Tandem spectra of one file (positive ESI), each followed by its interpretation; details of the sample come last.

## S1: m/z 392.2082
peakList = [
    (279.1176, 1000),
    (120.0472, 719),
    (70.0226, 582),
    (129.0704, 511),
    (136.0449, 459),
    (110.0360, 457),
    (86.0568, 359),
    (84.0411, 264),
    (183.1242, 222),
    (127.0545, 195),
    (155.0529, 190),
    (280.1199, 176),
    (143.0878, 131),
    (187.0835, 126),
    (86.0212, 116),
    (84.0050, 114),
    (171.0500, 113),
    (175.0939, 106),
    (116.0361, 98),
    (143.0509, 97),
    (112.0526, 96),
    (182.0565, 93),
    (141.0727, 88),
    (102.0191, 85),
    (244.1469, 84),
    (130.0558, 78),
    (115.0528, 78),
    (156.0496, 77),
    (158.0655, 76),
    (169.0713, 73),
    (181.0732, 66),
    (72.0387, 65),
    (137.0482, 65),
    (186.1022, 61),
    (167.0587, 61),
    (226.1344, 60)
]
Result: Fragments with one fitting formula: 127.0545 C10H7+, 102.0191 C3H4NO3+. Eluted at 143 s.

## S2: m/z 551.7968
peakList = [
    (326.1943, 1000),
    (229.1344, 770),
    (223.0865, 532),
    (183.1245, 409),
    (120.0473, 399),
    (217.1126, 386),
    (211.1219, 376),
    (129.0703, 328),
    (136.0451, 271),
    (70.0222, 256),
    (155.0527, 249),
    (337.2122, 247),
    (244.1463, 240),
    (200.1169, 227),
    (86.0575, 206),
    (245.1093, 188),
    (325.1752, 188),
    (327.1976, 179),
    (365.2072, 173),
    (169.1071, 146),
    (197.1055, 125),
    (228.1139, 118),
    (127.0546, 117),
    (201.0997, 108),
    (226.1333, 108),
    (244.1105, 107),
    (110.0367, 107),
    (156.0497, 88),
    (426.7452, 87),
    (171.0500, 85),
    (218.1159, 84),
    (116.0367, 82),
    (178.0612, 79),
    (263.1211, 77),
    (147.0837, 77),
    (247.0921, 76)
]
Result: Fragments with one fitting formula: 127.0546 C10H7+. Eluted at 181 s.

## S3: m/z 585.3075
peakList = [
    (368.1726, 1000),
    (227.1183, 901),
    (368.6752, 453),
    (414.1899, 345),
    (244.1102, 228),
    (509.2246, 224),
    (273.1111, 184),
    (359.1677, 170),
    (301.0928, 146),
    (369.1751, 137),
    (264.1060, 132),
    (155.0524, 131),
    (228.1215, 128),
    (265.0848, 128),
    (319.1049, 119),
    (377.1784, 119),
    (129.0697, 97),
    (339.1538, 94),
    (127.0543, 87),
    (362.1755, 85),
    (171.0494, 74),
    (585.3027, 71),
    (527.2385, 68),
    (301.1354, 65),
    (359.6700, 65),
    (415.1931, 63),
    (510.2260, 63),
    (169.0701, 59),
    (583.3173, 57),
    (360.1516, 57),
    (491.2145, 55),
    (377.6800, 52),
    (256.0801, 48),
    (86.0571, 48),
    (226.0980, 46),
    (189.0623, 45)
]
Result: Fragments with one fitting formula: 127.0543 C10H7+. Eluted at 106 s.

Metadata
Organism or sample type: Paenibacillus
Mass spectrometer: impact HD
Study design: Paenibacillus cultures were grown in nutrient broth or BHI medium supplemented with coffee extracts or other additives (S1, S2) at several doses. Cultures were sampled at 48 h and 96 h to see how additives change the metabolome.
Medium: Nutrient Broth
Time: 96 h
Material: bacterial culture extract
Study: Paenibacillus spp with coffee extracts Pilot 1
Tags: Paenibacillus, Coffee
